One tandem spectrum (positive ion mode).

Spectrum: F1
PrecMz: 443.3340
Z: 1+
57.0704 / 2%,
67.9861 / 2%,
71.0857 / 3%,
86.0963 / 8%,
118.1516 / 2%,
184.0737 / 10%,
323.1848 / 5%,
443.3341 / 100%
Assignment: Fragments with one fitting formula: 86.0963 C5H12N+, 71.0857 C5H11+, 57.0704 C4H9+. No confident formula. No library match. RT 7.4 min.

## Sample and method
Source: Mus musculus
Mass spectrometer: Q Exactive
Preparation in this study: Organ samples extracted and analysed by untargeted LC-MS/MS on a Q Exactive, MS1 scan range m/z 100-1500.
Sample metadata: sex: female; material: heart
Title: ABX 3D Mouse Plates 22-28
Keywords: 3DMouse
